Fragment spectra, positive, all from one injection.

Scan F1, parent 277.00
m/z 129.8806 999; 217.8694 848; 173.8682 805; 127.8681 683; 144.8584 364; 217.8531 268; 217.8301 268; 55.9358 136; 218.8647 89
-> Likely inorganic or metal-containing ion. RT 48 s.

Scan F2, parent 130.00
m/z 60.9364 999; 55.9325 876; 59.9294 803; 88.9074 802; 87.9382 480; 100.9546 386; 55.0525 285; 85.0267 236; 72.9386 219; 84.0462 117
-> Likely inorganic or metal-containing ion. RT 48 s.

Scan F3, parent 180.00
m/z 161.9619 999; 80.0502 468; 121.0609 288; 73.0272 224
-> Likely inorganic or metal-containing ion. This scan alone may not settle the call. RT 49 s.

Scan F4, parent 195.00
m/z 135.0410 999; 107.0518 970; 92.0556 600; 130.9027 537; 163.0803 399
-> Likely inorganic or metal-containing ion. This scan alone may not settle the call. RT 49 s.

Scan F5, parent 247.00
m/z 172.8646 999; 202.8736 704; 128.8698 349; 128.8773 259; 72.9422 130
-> Likely inorganic or metal-containing ion. This scan alone may not settle the call. RT 49 s.

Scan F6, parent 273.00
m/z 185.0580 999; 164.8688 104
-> Likely inorganic or metal-containing ion. This scan alone may not settle the call. RT 49 s.

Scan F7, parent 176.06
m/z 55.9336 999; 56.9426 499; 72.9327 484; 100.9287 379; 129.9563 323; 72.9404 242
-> Likely inorganic or metal-containing ion. RT 50 s.

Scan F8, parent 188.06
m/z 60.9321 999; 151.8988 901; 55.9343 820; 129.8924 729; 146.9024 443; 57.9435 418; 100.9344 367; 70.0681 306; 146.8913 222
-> Likely inorganic or metal-containing ion. This scan alone may not settle the call. RT 50 s.

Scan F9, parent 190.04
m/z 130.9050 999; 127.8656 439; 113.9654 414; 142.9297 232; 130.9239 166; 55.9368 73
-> Likely inorganic or metal-containing ion. This scan alone may not settle the call. RT 50 s.

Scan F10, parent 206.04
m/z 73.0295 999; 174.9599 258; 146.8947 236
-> Likely inorganic or metal-containing ion. This scan alone may not settle the call. RT 50 s.

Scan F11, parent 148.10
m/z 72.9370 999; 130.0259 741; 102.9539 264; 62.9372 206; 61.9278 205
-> Likely inorganic or metal-containing ion. This scan alone may not settle the call. RT 50 s.

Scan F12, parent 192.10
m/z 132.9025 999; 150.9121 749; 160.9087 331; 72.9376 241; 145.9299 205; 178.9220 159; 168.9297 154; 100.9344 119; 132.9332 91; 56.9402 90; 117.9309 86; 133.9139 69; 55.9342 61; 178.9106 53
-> Likely inorganic or metal-containing ion. RT 50 s.

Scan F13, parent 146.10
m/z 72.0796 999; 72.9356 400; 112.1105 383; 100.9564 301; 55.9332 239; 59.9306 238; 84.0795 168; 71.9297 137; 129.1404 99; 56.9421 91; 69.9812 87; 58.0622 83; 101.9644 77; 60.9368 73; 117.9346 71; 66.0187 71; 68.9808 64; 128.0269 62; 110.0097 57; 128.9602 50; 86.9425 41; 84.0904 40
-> Likely inorganic or metal-containing ion. This scan alone may not settle the call. RT 50 s.

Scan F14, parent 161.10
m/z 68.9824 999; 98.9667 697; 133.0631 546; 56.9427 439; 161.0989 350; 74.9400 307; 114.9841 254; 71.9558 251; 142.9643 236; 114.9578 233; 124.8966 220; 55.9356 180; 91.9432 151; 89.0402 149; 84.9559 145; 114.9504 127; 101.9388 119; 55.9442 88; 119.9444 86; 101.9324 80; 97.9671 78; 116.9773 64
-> Likely inorganic or metal-containing ion. This scan alone may not settle the call. RT 51 s.

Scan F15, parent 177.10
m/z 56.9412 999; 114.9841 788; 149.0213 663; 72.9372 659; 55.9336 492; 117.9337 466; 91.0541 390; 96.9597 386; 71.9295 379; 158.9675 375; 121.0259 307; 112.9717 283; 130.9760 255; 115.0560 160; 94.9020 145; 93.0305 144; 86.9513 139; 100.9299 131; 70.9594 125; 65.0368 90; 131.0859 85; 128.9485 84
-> Likely inorganic or metal-containing ion. RT 51 s.

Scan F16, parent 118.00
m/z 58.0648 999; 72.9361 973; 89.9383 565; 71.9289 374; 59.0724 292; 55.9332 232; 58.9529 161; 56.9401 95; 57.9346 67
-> Likely inorganic or metal-containing ion. RT 51 s.

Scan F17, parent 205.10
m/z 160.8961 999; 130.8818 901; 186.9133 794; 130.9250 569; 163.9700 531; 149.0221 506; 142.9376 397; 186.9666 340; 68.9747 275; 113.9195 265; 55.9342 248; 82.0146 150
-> Likely inorganic or metal-containing ion. This scan alone may not settle the call. RT 51 s.

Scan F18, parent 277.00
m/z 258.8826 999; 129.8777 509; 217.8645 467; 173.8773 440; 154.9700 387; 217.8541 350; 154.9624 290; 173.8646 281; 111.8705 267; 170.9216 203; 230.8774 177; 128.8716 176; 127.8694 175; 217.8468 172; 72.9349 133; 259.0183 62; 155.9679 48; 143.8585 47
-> Likely inorganic or metal-containing ion. This scan alone may not settle the call. RT 51 s.

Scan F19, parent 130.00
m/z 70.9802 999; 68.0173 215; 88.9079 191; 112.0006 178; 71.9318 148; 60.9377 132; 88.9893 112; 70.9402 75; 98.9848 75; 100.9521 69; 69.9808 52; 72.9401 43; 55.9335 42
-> Likely inorganic or metal-containing ion. RT 51 s.

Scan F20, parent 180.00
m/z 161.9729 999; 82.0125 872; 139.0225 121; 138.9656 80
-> Likely inorganic or metal-containing ion. This scan alone may not settle the call. RT 51 s.

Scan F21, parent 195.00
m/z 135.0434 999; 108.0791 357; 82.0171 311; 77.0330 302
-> Likely inorganic or metal-containing ion. This scan alone may not settle the call. RT 51 s.

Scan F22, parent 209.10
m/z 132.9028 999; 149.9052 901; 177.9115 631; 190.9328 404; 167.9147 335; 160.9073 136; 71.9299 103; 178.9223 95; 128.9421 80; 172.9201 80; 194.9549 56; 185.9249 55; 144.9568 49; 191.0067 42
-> Likely inorganic or metal-containing ion. RT 51 s.

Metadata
Organism or sample type: Mus musculus
MS platform: ABI Sciex 5600 TripleTOF
Genotype: Ahr heterozygous (Ahr+/-)
Treatment: none (chow diet)
Material: serum
Sample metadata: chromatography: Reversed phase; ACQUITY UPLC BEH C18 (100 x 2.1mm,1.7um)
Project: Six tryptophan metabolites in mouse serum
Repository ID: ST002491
